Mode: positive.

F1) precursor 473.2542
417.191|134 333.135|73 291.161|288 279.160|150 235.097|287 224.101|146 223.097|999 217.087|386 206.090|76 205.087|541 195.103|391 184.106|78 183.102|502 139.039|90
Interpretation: Likely formula C27H36O7 ([M+H]+, ion C27H37O7+). RT = 515 s.
Peak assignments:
m/z 139.039 C7H7O3+
m/z 183.102 C10H15O3+
m/z 195.103 C11H15O3+
m/z 205.087 C12H13O3+
m/z 217.087 C13H13O3+
m/z 223.097 C12H15O4+
m/z 235.097 C13H15O4+
m/z 279.160 C16H23O4+ (C11H14O3 lost)
m/z 291.161 C17H23O4+ (C10H14O3 lost)
m/z 333.135 C18H21O6+ (C9H16O lost)
m/z 417.191 C23H29O7+ (C4H8 lost)

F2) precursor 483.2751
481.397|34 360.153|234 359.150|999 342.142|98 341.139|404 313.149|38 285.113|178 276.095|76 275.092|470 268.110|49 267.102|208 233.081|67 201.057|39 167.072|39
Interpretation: Tentative composition C29H39O6+. RT = 543 s.
Peak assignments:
m/z 233.081 C13H13O4+
m/z 267.102 C17H15O3+
m/z 275.092 C15H15O5+
m/z 285.113 C17H17O4+ (C12H22O2 lost)
m/z 341.139 C20H21O5+ (C9H18O lost)
m/z 359.150 C20H23O6+ (C9H16 lost)

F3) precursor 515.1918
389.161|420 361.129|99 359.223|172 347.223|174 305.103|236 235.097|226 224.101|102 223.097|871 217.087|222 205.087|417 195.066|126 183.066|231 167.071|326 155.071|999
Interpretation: Tentative composition C27H31O10+. RT = 544 s.
Peak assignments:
m/z 183.066 C9H11O4+
m/z 195.066 C10H11O4+
m/z 205.087 C12H13O3+
m/z 217.087 C13H13O3+
m/z 223.097 C12H15O4+
m/z 235.097 C13H15O4+
m/z 305.103 C16H17O6+
m/z 361.129 C19H21O7+ (C8H10O3 lost)
m/z 389.161 C21H25O7+ (C6H6O3 lost)

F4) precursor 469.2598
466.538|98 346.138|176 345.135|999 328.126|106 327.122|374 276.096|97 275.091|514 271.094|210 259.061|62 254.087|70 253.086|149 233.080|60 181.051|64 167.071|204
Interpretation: Tentative composition C28H37O6+. RT = 531 s.
Peak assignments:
m/z 233.080 C13H13O4+
m/z 253.086 C16H13O3+
m/z 259.061 C14H11O5+
m/z 275.091 C15H15O5+ (C13H22O lost)
m/z 327.122 C19H19O5+ (C9H18O lost)
m/z 345.135 C19H21O6+ (C9H16 lost)

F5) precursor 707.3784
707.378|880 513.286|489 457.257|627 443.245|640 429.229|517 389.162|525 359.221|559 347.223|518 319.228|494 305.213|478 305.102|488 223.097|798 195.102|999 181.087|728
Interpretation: No annotation. RT = 565 s

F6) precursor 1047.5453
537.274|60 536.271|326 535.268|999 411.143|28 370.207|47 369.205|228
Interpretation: Ion formula C60H80NaO14+; adduct and structure open. Another ion of the same compound would help confirm this. Some main peaks are unassigned, so the spectrum may be mixed. RT = 546 s

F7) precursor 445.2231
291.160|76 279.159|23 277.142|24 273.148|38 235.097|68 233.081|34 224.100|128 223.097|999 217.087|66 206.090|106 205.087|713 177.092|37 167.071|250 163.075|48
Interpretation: Likely formula C25H32O7 ([M+H]+, ion C25H33O7+). RT = 542 s.
Peak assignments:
m/z 163.075 C10H11O2+
m/z 205.087 C12H13O3+
m/z 217.087 C13H13O3+
m/z 223.097 C12H15O4+
m/z 235.097 C13H15O4+
m/z 291.160 C17H23O4+ (C8H10O3 lost)

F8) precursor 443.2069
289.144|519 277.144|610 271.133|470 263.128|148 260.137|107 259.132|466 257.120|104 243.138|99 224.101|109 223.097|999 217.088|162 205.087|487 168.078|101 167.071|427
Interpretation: Likely formula C25H30O7 ([M+H]+, ion C25H31O7+). RT = 540 s.
Peak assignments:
m/z 168.078 C9H12O3+•
m/z 205.087 C12H13O3+
m/z 223.097 C12H15O4+
m/z 243.138 C16H19O2+
m/z 259.132 C16H19O3+ (C9H12O4 lost)
m/z 263.128 C15H19O4+ (C10H12O3 lost)
m/z 271.133 C17H19O3+ (C8H12O4 lost)
m/z 277.144 C16H21O4+ (C9H10O3 lost)
m/z 289.144 C17H21O4+ (C8H10O3 lost)
Ranked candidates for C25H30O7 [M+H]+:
C=C(C)C1Cc2c(O)c(Cc3c(O)c(C)c(CC)oc3=O)c(O)c(C(=O)C(C)CC)c2O1, p=31%
CCc1oc(=O)c(Cc2c(O)c3c(c(C(=O)C(C)CC)c2O)OC(C)(C)C=C3)c(O)c1C, p=24%
C=C(C)C1Cc2c(O)c(C(=O)C(C)CC)c(O)c(Cc3c(O)c(C)c(CC)oc3=O)c2O1, p=9%
CCc1oc(=O)c(Cc2c(O)c(C(=O)C(C)CC)c(O)c3c2OC(C)(C)C=C3)c(O)c1C, p=4%
not listed, p=32%

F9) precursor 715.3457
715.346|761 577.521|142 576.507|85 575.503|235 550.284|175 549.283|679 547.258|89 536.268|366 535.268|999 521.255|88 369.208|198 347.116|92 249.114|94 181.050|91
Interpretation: Tentative composition C40H52NaO10+. RT = 563 s.
Peak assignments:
m/z 181.050 C9H9O4+
m/z 369.208 C23H29O4+
m/z 547.258 C29H39O10+ (C11H13Na lost)
m/z 715.346 precursor

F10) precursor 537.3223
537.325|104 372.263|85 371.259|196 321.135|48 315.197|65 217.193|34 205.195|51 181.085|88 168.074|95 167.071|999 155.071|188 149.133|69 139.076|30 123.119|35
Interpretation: Low-mass fragments fit 149.133 C11H17+. RT = 528 s

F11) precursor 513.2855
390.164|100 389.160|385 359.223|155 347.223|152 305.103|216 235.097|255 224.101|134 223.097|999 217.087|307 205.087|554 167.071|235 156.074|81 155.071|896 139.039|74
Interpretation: [M+H]+ of C30H40O7; best candidate, uncertain: CCc1oc(=O)c(Cc2c(O)c(CC=C(C)CCC=C(C)C)c(O)c(C(=O)C(C)CC)c2O)c(O)c1C. RT = 545 s.
Peak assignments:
m/z 139.039 C7H7O3+
m/z 205.087 C12H13O3+
m/z 217.087 C13H13O3+
m/z 223.097 C12H15O4+
m/z 235.097 C13H15O4+
m/z 305.103 C16H17O6+
m/z 347.223 C21H31O4+ (C9H10O3 lost)
m/z 359.223 C22H31O4+ (C8H10O3 lost)
m/z 389.160 C21H25O7+ (C9H16 lost)
Ranked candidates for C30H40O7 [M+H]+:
CCc1oc(=O)c(Cc2c(O)c(CC=C(C)CCC=C(C)C)c(O)c(C(=O)C(C)CC)c2O)c(O)c1C, p=58%
not listed, p=42%

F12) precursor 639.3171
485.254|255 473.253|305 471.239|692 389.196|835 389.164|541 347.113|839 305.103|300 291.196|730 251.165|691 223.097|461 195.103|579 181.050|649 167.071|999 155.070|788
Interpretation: No annotation. RT = 511 s

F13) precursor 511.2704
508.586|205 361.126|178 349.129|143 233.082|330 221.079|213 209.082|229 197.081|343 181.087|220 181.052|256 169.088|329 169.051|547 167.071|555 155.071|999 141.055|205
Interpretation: Likely formula C30H38O7 ([M+H]+, ion C30H39O7+). RT = 539 s.
Peak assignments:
m/z 141.055 C7H9O3+
m/z 169.051 C8H9O4+
m/z 181.087 C10H13O3+
m/z 197.081 C10H13O4+
m/z 209.082 C11H13O4+
m/z 233.082 C13H13O4+
m/z 349.129 C18H21O7+ (C12H18 lost)

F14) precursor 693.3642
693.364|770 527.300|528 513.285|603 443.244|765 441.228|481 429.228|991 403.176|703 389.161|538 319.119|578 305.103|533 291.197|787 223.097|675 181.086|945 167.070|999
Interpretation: Candidate ion formulas, none certain: C40H53O10+ (96% of fragment height). If right, neutral C40H52O10, [M+H]+. Assuming C40H53O10+: peaks explained: 527.300 C31H43O7+, 513.285 C30H41O7+, 443.244 C26H35O6+, 441.228 C26H33O6+, 429.228 C25H33O6+, 403.176 C22H27O7+, 389.161 C21H25O7+, 319.119 C17H19O6+, 305.103 C16H17O6+, 291.197 C18H27O3+, 223.097 C12H15O4+, 181.086 C10H13O3+. RT = 550 s

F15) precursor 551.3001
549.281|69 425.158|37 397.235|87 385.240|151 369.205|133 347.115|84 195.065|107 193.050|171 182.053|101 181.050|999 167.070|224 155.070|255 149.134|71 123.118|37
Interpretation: Tentative composition C33H43O7+. RT = 564 s.
Peak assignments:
m/z 149.134 C11H17+
m/z 181.050 C9H9O4+
m/z 193.050 C10H9O4+
m/z 195.065 C10H11O4+
m/z 347.115 C18H19O7+
m/z 369.205 C23H29O4+ (C10H14O3 lost)
m/z 385.240 C24H33O4+ (C9H10O3 lost)

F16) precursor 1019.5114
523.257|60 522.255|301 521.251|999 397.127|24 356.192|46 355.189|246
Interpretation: Ion formula C58H76NaO14+; adduct and structure open. Another ion of the same compound would help confirm this. Some main peaks are unassigned, so the spectrum may be mixed. RT = 532 s

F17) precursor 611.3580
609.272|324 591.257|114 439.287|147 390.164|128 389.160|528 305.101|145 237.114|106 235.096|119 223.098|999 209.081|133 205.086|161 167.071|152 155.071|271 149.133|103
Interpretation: Tentative composition C36H51O8+. RT = 522 s.
Peak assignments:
m/z 149.133 C11H17+
m/z 205.086 C12H13O3+
m/z 209.081 C11H13O4+
m/z 223.098 C12H15O4+
m/z 235.096 C13H15O4+
m/z 305.101 C16H17O6+
m/z 389.160 C21H25O7+
m/z 439.287 C28H39O4+ (C8H12O4 lost)

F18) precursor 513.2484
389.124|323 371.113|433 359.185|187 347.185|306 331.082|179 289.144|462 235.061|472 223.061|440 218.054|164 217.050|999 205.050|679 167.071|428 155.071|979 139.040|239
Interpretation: Likely formula C29H36O8 ([M+H]+, ion C29H37O8+). RT = 518 s.
Peak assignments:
m/z 139.040 C7H7O3+
m/z 205.050 C11H9O4+
m/z 217.050 C12H9O4+
m/z 223.061 C11H11O5+
m/z 235.061 C12H11O5+
m/z 289.144 C17H21O4+
m/z 331.082 C17H15O7+ (C12H22O lost)
m/z 347.185 C20H27O5+ (C9H10O3 lost)
m/z 359.185 C21H27O5+ (C8H10O3 lost)
m/z 371.113 C20H19O7+ (C9H18O lost)
m/z 389.124 C20H21O8+ (C9H16 lost)

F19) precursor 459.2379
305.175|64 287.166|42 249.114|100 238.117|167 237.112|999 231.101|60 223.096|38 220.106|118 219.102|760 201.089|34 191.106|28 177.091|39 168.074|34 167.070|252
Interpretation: Likely formula C26H34O7 ([M+H]+, ion C26H35O7+). Likely class: Organooxygen compounds. RT = 555 s.
Peak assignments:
m/z 219.102 C13H15O3+
m/z 231.101 C14H15O3+
m/z 237.112 C13H17O4+
m/z 249.114 C14H17O4+
m/z 287.166 C18H23O3+ (C8H12O4 lost)
m/z 305.175 C18H25O4+ (C8H10O3 lost)

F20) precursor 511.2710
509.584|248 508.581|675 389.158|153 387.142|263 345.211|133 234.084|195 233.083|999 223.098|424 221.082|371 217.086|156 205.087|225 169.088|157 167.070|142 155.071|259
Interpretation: Tentative composition C30H39O7+. RT = 562 s.
Peak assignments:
m/z 205.087 C12H13O3+
m/z 217.086 C13H13O3+
m/z 221.082 C12H13O4+
m/z 223.098 C12H15O4+
m/z 233.083 C13H13O4+
m/z 389.158 C21H25O7+ (C9H14 lost)

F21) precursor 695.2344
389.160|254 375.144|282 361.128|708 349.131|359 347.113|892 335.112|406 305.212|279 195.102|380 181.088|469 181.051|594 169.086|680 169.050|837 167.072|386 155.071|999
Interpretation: No annotation. RT = 569 s

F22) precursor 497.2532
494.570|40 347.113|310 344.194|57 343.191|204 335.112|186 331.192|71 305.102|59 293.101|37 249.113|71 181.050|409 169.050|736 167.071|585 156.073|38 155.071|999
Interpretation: Tentative composition C29H37O7+. RT = 518 s.
Peak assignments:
m/z 169.050 C8H9O4+
m/z 181.050 C9H9O4+
m/z 249.113 C14H17O4+
m/z 305.102 C16H17O6+ (C13H20O lost)
m/z 331.192 C20H27O4+ (C9H10O3 lost)
m/z 335.112 C17H19O7+ (C12H18 lost)
m/z 343.191 C21H27O4+ (C8H10O3 lost)
m/z 347.113 C18H19O7+ (C11H18 lost)
Ranked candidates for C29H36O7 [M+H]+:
CCc1oc(=O)c(Cc2c(O)c3c(c(C(=O)C(C)C)c2O)OC(C)(CCC=C(C)C)C=C3)c(O)c1C, p=7%
CCc1oc(=O)c(Cc2c(O)c(C(=O)C(C)C)c(O)c3c2OC2(C)CCC4C2C3C4(C)C)c(O)c1C, p=6%
not listed, p=87%

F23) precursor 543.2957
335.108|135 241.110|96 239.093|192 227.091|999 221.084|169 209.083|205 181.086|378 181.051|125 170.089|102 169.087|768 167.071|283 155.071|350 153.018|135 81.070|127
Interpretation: Low-mass fragments fit 81.070 C6H9+. RT = 554 s

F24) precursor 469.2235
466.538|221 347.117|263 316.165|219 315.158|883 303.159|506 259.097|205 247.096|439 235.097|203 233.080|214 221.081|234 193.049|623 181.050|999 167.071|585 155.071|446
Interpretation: Likely formula C27H32O7 ([M+H]+, ion C27H33O7+). RT = 548 s.
Peak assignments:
m/z 181.050 C9H9O4+
m/z 193.049 C10H9O4+
m/z 221.081 C12H13O4+
m/z 235.097 C13H15O4+
m/z 247.096 C14H15O4+
m/z 259.097 C15H15O4+
m/z 303.159 C18H23O4+ (C9H10O3 lost)
m/z 315.158 C19H23O4+ (C8H10O3 lost)
Ranked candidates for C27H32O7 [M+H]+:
C=C(CCC=C(C)C)C1Cc2c(O)c(C(C)=O)c(O)c(Cc3c(O)c(C)c(CC)oc3=O)c2O1, p=21%
not listed, p=79%

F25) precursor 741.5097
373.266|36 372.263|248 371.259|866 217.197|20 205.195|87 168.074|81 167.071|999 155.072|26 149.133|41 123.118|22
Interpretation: Tentative composition C48H69O6+. RT = 533 s.
Peak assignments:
m/z 149.133 C11H17+
m/z 205.195 C15H25+
m/z 371.259 C24H35O3+

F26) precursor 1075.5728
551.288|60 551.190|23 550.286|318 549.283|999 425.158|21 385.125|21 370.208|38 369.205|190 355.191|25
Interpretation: Ion formula C62H84NaO14+; adduct and structure open. Another ion of the same compound would help confirm this. Some main peaks are unassigned, so the spectrum may be mixed. RT = 562 s

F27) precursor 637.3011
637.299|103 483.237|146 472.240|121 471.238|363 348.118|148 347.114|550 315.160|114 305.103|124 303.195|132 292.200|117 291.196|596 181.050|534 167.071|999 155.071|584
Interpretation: Unassigned. RT = 515 s

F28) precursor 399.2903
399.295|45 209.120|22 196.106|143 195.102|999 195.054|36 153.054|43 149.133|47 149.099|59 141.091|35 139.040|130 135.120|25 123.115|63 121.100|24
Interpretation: Tentative composition C26H39O3+. RT = 536 s.
Peak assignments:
m/z 139.040 C7H7O3+
m/z 149.133 C11H17+
m/z 195.102 C11H15O3+

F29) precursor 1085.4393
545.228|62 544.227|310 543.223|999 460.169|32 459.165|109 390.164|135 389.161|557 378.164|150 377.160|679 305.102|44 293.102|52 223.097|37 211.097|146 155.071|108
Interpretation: Likely formula C29H34O10 ([2M+H]+, ion C58H69O20+). Another ion of the same compound would help confirm this. RT = 573 s.
Peak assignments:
m/z 211.097 C11H15O4+
m/z 293.102 C15H17O6+
m/z 305.102 C16H17O6+
m/z 377.160 C20H25O7+
m/z 389.161 C21H25O7+
m/z 459.165 C24H27O9+

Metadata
Source given for the study: food metagenome
Instrument: maXis
This injection: extract: ethanol; method: C18 RP-UHPLC, positive mode, Bruker maXis Impact; material: curry plant; food type: Curry_plant; setting: food
Study: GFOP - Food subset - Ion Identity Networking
